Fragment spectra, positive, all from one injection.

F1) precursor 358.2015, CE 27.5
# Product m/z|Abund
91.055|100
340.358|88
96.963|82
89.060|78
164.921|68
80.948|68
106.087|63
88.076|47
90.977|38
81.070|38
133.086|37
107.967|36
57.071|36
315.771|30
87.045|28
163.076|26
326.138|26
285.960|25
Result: Tentative composition C21H28NO4+. The spectrum may be mixed. RT = 168 s

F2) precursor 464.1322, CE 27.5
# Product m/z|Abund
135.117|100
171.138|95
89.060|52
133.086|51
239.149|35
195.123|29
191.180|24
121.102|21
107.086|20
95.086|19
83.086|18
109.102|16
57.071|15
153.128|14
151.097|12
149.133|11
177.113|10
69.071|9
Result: Tentative composition C23H22F3N2O3S+. What was isolated is the M+1 isotope of that ion. The spectrum may be mixed. RT = 192 s

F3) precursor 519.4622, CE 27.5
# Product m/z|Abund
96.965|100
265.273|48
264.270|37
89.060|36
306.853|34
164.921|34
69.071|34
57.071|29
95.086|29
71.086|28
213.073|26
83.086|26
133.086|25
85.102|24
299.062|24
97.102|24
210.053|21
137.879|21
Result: Low-mass fragments fit 97.102 C7H13+, 95.086 C7H11+, 89.060 C4H9O2+, 85.102 C6H13+, 83.086 C6H11+, 71.086 C5H11+, 69.071 C5H9+, 57.071 C4H9+. Commonly read as 89.060 (polyethylene glycol unit), though other structures fit. Formula: undetermined. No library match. RT = 627 s

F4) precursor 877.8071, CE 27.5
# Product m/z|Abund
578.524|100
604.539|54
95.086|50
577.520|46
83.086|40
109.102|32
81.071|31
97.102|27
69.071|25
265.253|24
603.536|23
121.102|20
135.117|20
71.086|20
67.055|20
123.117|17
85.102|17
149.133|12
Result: The ion is C55H106NO6+. Class: Glycerolipids. What was isolated is the M+1 isotope of that ion. RT = 699 s

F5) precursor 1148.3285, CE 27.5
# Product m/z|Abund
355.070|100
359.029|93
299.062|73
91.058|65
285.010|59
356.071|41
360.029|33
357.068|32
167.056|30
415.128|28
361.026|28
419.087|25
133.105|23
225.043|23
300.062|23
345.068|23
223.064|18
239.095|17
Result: Likely siloxane background ion. RT = 714 s

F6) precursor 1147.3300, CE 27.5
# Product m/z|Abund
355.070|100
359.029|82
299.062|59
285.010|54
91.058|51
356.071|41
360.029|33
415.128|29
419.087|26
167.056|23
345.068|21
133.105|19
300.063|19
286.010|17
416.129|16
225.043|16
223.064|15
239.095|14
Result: Likely siloxane background ion. RT = 724 s

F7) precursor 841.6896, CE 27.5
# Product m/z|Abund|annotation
841.689|100|C51H94NaO7+ (precursor)
587.465|13|
559.434|9|C33H60NaO5+
321.241|8|C18H34NaO3+
295.225|7|C16H32NaO3+
585.449|5|
615.497|5|C37H68NaO5+
96.964|5|
95.086|4|C7H11+
569.457|4|C35H62NaO4+
613.481|4|C37H66NaO5+
547.473|4|
97.102|3|C7H13+
69.071|3|C5H9+
81.071|3|C6H9+
83.086|3|C6H11+
123.117|2|
109.102|2|C8H13+
Result: The ion is C51H94NaO7+. RT = 888 s

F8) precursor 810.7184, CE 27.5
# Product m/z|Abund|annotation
521.458|100|C33H61O4+
95.086|72|C7H11+
109.102|57|C8H13+
81.071|55|C6H9+
57.071|40|C4H9+
67.055|36|C5H7+
547.472|36|
71.086|35|C5H11+
121.102|33|
83.086|33|C6H11+
493.426|31|C31H57O4+
97.102|31|C7H13+
69.071|30|C5H9+
135.117|27|
495.441|26|
123.117|22|
519.443|22|
85.102|19|C6H13+
Result: Ion C49H96NO7+, likely [M+NH4]+ of C49H92O7; structure open. RT = 889 s

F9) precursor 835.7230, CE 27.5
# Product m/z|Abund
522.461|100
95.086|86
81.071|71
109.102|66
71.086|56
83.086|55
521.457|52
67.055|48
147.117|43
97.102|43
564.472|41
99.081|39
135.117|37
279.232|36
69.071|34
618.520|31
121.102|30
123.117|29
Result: Tentative composition C51H96NO7+. What was isolated is the M+1 isotope of that ion. RT = 902 s

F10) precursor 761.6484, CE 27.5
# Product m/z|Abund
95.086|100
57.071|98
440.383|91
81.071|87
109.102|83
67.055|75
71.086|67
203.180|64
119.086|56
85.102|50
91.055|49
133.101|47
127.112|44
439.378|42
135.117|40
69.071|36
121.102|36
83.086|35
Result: Tentative composition C47H86NO6+. RT = 967 s

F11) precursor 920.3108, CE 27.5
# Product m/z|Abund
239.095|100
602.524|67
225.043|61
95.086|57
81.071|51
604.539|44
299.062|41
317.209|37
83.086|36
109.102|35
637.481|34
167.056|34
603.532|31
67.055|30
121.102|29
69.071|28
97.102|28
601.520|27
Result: Likely siloxane background ion. This scan alone may not settle the call. The spectrum may be mixed. RT = 1015 s

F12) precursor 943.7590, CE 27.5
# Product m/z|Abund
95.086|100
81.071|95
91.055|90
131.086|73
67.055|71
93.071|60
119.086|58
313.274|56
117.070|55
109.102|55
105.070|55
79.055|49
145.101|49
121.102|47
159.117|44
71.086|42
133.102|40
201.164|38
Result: The ion is C61H100NO6+. What was isolated is the M+1 isotope of that ion. RT = 1076 s

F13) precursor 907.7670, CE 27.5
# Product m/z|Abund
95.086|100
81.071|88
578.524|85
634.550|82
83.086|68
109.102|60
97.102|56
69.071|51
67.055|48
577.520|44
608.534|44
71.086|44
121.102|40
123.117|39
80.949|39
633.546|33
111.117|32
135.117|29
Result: Low-mass fragments fit 111.117 C8H15+, 109.102 C8H13+, 97.102 C7H13+, 95.086 C7H11+, 83.086 C6H11+, 81.071 C6H9+, 71.086 C5H11+, 69.071 C5H9+, 67.055 C5H7+. Formula: undetermined. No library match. The spectrum may be mixed. RT = 1109 s

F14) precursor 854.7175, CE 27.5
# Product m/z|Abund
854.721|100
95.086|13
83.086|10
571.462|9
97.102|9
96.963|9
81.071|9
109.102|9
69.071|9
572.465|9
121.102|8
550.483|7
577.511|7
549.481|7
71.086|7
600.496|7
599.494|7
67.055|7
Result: Low-mass fragments fit 109.102 C8H13+, 97.102 C7H13+, 95.086 C7H11+, 83.086 C6H11+, 81.071 C6H9+, 71.086 C5H11+, 69.071 C5H9+, 67.055 C5H7+. Formula: undetermined. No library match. RT = 1164 s

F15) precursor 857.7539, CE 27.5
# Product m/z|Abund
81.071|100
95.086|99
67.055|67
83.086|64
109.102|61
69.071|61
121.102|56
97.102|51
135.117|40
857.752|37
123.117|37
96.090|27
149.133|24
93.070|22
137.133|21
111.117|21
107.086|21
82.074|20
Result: Tentative composition C55H99O6+. RT = 1169 s

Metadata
Source: Homo sapiens
Mass spectrometer: Thermo Q Exactive Orbitrap
Preparation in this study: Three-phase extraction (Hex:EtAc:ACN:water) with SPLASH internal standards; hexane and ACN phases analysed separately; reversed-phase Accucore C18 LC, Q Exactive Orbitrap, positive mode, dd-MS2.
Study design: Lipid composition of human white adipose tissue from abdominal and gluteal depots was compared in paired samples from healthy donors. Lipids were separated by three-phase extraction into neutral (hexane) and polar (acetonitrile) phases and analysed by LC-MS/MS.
Extract: hexane phase (neutral lipids)
Clinical group: healthy
Material: adipose tissue
Sample metadata: chromatography: Reversed phase; Thermo Accucore C18 (150 x 2.1mm,2.6um)
Data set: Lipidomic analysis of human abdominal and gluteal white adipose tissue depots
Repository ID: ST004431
